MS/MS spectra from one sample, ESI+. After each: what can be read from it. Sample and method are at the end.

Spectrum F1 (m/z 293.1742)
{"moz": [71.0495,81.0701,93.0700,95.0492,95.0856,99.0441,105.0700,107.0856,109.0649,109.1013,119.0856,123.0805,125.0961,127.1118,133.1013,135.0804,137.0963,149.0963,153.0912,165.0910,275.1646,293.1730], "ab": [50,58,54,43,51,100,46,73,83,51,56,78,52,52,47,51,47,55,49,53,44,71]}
Neutral losses: H2O to 275.1646. Small ions: 137.0963 C9H13O+, 127.1118 C8H15O+, 119.0856 C9H11+, 109.1013 C8H13+, 109.0649 C7H9O+, 107.0856 C8H11+, 105.0700 C8H9+, 99.0441 C5H7O2+, 95.0856 C7H11+, 95.0492 C6H7O+, 93.0700 C7H9+, 81.0701 C6H9+, 71.0495 C4H7O+. Retention time: 157 s.

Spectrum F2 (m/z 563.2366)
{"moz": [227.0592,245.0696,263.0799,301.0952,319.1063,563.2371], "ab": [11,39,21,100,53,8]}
Ranked ion formulas (unconfirmed): C29H36N2NaO8+, score 0.22. Retention time: 159 s.

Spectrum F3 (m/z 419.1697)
{"moz": [99.0442,107.0493,109.0650,145.0649,159.0807,167.0705,173.0599,187.0755,190.0622,205.0861,217.0862,247.0966,269.0808,291.1006,315.0859,323.1263,330.1098,331.1141,343.1182,351.1230,383.1497,401.1583], "ab": [6,10,5,6,7,60,23,6,5,30,30,15,6,6,48,6,100,13,9,8,15,6], "assignment": ["C5H7O2+","C7H7O+","C7H9O+","C10H9O+","C11H11O+","C9H11O3+","C11H9O2+","C12H11O2+","","C12H13O3+","C13H13O3+","C14H15O4+","C16H13O4+","C19H15O3+","C17H15O6+","","C18H18O6+•","","C19H19O6+ (loss of C3H8O2)","C21H19O5+ (loss of CH8O3)","C22H23O6+ (loss of 2 H2O)","C22H25O7+ (loss of H2O)"]}
[M+H]+ of C22H26O8; probably syringaresinol, COc1cc(C2OCC3C(c4cc(OC)c(O)c(OC)c4)OCC23)cc(OC)c1O or a near isomer. Confidence 0.78. Retention time: 160 s.
Possible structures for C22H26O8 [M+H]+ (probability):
syringaresinol, COc1cc(C2OCC3C(c4cc(OC)c(O)c(OC)c4)OCC23)cc(OC)c1O: 0.41
not listed: 0.59

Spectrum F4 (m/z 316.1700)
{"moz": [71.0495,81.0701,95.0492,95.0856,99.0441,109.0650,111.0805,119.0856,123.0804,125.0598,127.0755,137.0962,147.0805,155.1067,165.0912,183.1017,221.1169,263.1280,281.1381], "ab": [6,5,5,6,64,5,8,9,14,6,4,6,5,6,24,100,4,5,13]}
Small ions: 137.0962 C9H13O+, 125.0598 C7H9O2+, 119.0856 C9H11+, 99.0441 C5H7O2+, 95.0856 C7H11+, 95.0492 C6H7O+, 71.0495 C4H7O+. Ranked ion formulas (unconfirmed): C14H26N3O3S+, score 0.47. Retention time: 161 s.

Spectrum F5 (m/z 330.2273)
{"moz": [95.0856,97.0649,99.0442,107.0857,109.0649,121.1014,123.0805,125.0598,149.0963,151.0755,167.0707,167.1068,197.1173,209.1174,231.1382,249.1486,267.1590,268.1627,295.1535,310.0881,315.0860,330.2285], "ab": [7,6,10,6,11,7,9,7,6,9,6,10,6,52,6,19,100,6,6,10,15,14], "assignment": ["C7H11+","C6H9O+","C5H7O2+","C8H11+","C7H9O+","","","C7H9O2+","","C9H11O2+","C9H11O3+","C10H15O2+","C11H17O3+","","C15H19O2+ (loss of C2H13NO3)","C15H21O3+ (loss of C2H11NO2)","C15H23O4+ (loss of C2H9NO)","","","","","precursor"]}
C17H32NO5+; most likely C17H28O5 as [M+NH4]+. No structure assigned. Confidence 0.84. Retention time: 161 s.
Possible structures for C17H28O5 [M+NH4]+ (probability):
Arteether, CCOC1OC2OC3(C)CCC4C(C)CCC(C1C)C24OO3: 0.22
not listed: 0.78

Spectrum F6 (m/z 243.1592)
{"moz": [71.0495,73.0651,81.0701,85.0650,93.0700,95.0856,97.0649,99.0441,99.0805,105.0699,107.0856,137.1325,147.1169,165.1276,167.1070,179.1067,183.1023,183.1381,189.0910,207.1019,207.1379,225.1125], "ab": [100,67,42,21,49,54,97,23,98,23,25,28,30,50,20,22,19,96,35,35,25,51], "assignment": ["C4H7O+","C4H9O+","C6H9+","C5H9O+","C7H9+","C7H11+","C6H9O+","C5H7O2+","C6H11O+","C8H9+","C8H11+","C10H17+","C11H15+ (loss of C2H8O4)","C11H17O+ (loss of C2H6O3)","C10H15O2+ (loss of C3H8O2)","C11H15O2+ (loss of C2H8O2)","C10H15O3+ (loss of C3H8O)","C11H19O2+ (loss of C2H4O2)","","","C13H19O2+ (loss of 2 H2O)",""]}
C13H23O4+; most likely C13H22O4 as [M+H]+. No structure assigned. Confidence 0.89. Retention time: 162 s.

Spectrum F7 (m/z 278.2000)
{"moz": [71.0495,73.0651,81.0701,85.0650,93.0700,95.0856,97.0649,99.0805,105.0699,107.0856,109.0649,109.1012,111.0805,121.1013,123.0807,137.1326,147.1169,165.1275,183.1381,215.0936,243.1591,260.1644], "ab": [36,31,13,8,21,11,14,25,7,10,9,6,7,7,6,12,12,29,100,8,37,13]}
Small ions: 99.0805 C6H11O+, 85.0650 C5H9O+, 73.0651 C4H9O+, 71.0495 C4H7O+. Retention time: 163 s.

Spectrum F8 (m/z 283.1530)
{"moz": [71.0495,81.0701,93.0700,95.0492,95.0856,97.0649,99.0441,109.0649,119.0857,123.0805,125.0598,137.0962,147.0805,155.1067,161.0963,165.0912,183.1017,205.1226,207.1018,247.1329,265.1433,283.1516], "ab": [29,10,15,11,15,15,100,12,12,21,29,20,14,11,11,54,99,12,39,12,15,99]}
Neutral losses: H2O to 265.1433, 2 H2O to 247.1329, C6H10O4 to 137.0962. Ranked ion formulas (unconfirmed): C15H23O5+, score 0.89. If C15H23O5+: fragment formulas: 265.1433 C15H21O4+, 247.1329 C15H19O3+, 207.1018 C12H15O3+, 205.1226 C13H17O2+, 183.1017 C10H15O3+, 165.0912 C10H13O2+, 161.0963 C11H13O+, 155.1067 C9H15O2+, 147.0805 C10H11O+, 137.0962 C9H13O+, 125.0598 C7H9O2+, 119.0857 C9H11+, 109.0649 C7H9O+, 99.0441 C5H7O2+, 97.0649 C6H9O+, 95.0856 C7H11+, 95.0492 C6H7O+, 93.0700 C7H9+, 81.0701 C6H9+, 71.0495 C4H7O+. Retention time: 163 s.

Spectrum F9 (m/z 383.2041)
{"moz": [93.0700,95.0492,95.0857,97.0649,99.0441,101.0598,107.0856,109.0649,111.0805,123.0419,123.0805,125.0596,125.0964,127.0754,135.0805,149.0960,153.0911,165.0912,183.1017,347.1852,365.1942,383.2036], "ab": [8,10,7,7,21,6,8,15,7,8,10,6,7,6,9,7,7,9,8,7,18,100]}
Neutral losses: H2O to 365.1942. Small ions: 111.0805 C7H11O+, 109.0649 C7H9O+, 107.0856 C8H11+, 101.0598 C5H9O2+, 99.0441 C5H7O2+, 97.0649 C6H9O+, 95.0857 C7H11+, 95.0492 C6H7O+, 93.0700 C7H9+. Retention time: 163 s.

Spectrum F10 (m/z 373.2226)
{"moz": [69.0702,70.0655,81.0702,83.0493,85.0286,95.0856,107.0856,109.0649,109.1013,119.0856,121.1013,123.0804,123.1169,133.1012,135.1168,137.0961,149.1327,151.1119,151.1482,175.1482,193.1588,211.1694], "ab": [6,6,6,6,5,19,10,6,69,35,11,10,5,19,100,12,6,6,10,53,63,60], "assignment": ["C5H9+","","C6H9+","C5H7O+","C4H5O2+","C7H11+","C8H11+","C7H9O+","C8H13+","C9H11+","","","C9H15+","","C10H15+","C9H13O+","C11H17+","C10H15O+","C11H19+","C13H19+","C13H21O+","C13H23O2+"]}
C19H33O7+; most likely C19H32O7 as [M+H]+. No structure assigned. Confidence 0.98. Retention time: 164 s.
Possible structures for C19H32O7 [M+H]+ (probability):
CC1=CC(=O)CC(C)(C)C1CCC(C)OC1OC(CO)C(O)C(O)C1O: 0.12
not listed: 0.88

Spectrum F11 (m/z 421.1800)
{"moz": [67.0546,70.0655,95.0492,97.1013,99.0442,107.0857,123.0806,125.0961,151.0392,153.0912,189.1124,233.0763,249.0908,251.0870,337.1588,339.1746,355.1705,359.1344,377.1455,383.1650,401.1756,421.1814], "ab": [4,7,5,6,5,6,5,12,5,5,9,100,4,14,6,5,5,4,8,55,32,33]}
Neutral losses: HF to 401.1756. Small ions: 107.0857 C8H11+, 99.0442 C5H7O2+, 97.1013 C7H13+, 70.0655 C4H8N+. Retention time: 167 s.

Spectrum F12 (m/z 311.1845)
{"moz": [69.0338,71.0495,81.0701,93.0700,95.0856,99.0441,107.0855,109.0648,109.1012,119.0855,121.1012,123.0804,125.0597,125.0961,149.0962,153.0911,163.1118,181.1223,209.1173,275.1641,293.1744,311.1831], "ab": [15,15,16,20,27,28,29,20,23,16,27,26,66,35,18,20,28,21,100,21,29,28], "assignment": ["C4H5O+","C4H7O+","C6H9+","C7H9+","C7H11+","C5H7O2+","C8H11+","C7H9O+","C8H13+","C9H11+","","","C7H9O2+","","","C9H13O2+","C11H15O+","C11H17O2+","C12H17O3+","C17H23O3+ (loss of 2 H2O)","C17H25O4+ (loss of H2O)","precursor"]}
Best ion formula, uncertain: C17H27O5+. A better scan would help confirm this. Confidence 0.74. Retention time: 168 s.

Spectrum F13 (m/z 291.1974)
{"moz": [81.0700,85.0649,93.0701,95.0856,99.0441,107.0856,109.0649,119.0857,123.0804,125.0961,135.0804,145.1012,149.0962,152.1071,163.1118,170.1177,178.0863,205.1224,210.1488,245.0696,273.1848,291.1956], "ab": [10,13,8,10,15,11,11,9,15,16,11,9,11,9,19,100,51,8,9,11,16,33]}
Best ion formula, uncertain: C18H27O3+. Retention time: 168 s.

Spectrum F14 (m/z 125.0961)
{"moz": [55.0184,55.0548,56.9653,60.9581,67.0546,69.0338,69.0702,79.0545,81.0145,81.0701,83.0493,83.0857,84.9598,90.0197,97.0649,97.1012,102.9703,107.0856,120.9809,125.0961], "ab": [12,67,9,12,10,16,19,28,31,31,21,9,100,22,14,24,26,32,13,87], "assignment": ["C3H3O+ (loss of C5H10)","C4H7+ (loss of C4H6O)","","","C5H7+ (loss of C3H6O)","C4H5O+ (loss of C4H8)","C5H9+ (loss of C3H4O)","C6H7+ (loss of C2H6O)","","C6H9+ (loss of C2H4O)","C5H7O+ (loss of C3H6)","C6H11+ (loss of C2H2O)","","","C6H9O+ (loss of C2H4)","C7H13+ (loss of CO)","","C8H11+ (loss of H2O)","",""]}
Composition C8H13O+; not identified further. Confidence 0.99. Retention time: 169 s.

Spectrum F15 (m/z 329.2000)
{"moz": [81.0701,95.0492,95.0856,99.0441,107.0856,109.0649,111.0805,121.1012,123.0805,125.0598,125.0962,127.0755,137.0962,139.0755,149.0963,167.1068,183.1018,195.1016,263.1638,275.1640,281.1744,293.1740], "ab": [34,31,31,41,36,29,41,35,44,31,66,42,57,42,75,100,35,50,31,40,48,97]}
Small ions: 137.0962 C9H13O+, 127.0755 C7H11O2+, 125.0598 C7H9O2+, 111.0805 C7H11O+, 109.0649 C7H9O+, 107.0856 C8H11+, 99.0441 C5H7O2+, 95.0856 C7H11+, 95.0492 C6H7O+, 81.0701 C6H9+. Retention time: 170 s.

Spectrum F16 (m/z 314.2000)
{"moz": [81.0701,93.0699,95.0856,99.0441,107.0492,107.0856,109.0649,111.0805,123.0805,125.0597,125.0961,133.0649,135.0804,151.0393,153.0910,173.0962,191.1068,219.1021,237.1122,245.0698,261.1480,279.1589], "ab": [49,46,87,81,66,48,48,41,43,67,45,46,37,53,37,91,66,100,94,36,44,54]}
Small ions: 111.0805 C7H11O+, 109.0649 C7H9O+, 107.0856 C8H11+, 107.0492 C7H7O+, 99.0441 C5H7O2+, 95.0856 C7H11+, 93.0699 C7H9+, 81.0701 C6H9+. Retention time: 170 s.

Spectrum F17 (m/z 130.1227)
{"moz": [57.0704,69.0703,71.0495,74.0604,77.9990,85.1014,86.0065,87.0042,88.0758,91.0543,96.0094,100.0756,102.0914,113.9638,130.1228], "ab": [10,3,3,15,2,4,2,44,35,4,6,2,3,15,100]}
C7H16NO+; most likely C7H15NO as [M+H]+. No structure assigned. Retention time: 171 s.

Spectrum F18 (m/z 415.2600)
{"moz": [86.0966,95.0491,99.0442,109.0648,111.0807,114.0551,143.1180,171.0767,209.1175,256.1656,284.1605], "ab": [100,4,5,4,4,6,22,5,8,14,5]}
Small ions: 143.1180 C7H15N2O+, 114.0551 C5H8NO2+, 99.0442 C5H7O2+, 86.0966 C5H12N+. Ranked ion formulas (unconfirmed): C24H35N2O4+, score 0.22. Retention time: 171 s.

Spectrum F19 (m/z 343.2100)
{"moz": [59.0496,81.0337,83.0494,85.0285,93.0700,95.0492,95.0856,97.0649,99.0442,107.0855,109.0649,111.0805,123.0805,125.0961,127.0754,140.0468,153.0911,155.0703,163.1119,181.0496,182.0530,307.1898], "ab": [34,8,6,6,5,7,7,5,13,7,8,11,7,6,16,6,5,6,5,100,6,6], "assignment": ["C3H7O+","C5H5O+","C5H7O+","C4H5O2+","C7H9+","C6H7O+","C7H11+","C6H9O+","C5H7O2+","C8H11+","C7H9O+","C7H11O+","","","C7H11O2+","","C9H13O2+","C8H11O3+","C11H15O+","C9H9O4+","","C18H27O4+ (loss of 2 H2O)"]}
C18H31O6+; most likely C18H30O6 as [M+H]+. No structure assigned. Confidence 0.80. Retention time: 172 s.

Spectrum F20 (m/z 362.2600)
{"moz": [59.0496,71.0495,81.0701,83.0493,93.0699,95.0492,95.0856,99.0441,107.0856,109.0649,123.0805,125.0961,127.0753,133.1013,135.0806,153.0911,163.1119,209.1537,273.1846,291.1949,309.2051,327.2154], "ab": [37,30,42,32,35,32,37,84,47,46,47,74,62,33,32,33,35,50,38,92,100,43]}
Small ions: 109.0649 C7H9O+, 107.0856 C8H11+, 99.0441 C5H7O2+, 95.0856 C7H11+, 93.0699 C7H9+, 83.0493 C5H7O+, 81.0701 C6H9+, 71.0495 C4H7O+, 59.0496 C3H7O+. Retention time: 172 s.

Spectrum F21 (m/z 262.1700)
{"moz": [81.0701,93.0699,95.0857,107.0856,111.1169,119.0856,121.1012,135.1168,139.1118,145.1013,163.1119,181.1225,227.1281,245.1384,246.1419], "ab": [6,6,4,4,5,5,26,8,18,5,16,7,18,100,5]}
Small ions: 81.0701 C6H9+. Retention time: 172 s.

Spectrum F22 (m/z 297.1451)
{"moz": [93.0700,95.0856,99.0441,99.0804,105.0699,107.0492,121.1012,123.0805,125.0597,125.0961,127.0753,133.0648,133.1011,135.0804,161.1326,175.1118,177.0912,191.1066,193.1223,237.0911,261.1848,279.1370], "ab": [7,9,8,7,9,49,7,6,7,7,6,100,10,6,10,9,7,8,8,11,10,9], "assignment": ["C7H9+","C7H11+","C5H7O2+","C6H11O+","C8H9+","C7H7O+","","","C7H9O2+","","C7H11O2+","C9H9O+","","","C12H17+","C12H15O+","C11H13O2+","C12H15O2+","C12H17O2+","","",""]}
C14H21N2O5+; most likely C14H20N2O5 as [M+H]+. No structure assigned. A better scan would help confirm this. Confidence 0.77. Retention time: 172 s.

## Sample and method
Source: Homo sapiens
Instrument: Q Exactive
Clinical group: healthy
Method: C18 positive ESI, Q Exactive
Material: vagina
Extract: ethanol-water (9:1)
Title: Amerindians UrbanizationGradient
Keywords: feces, urine, skin, urban
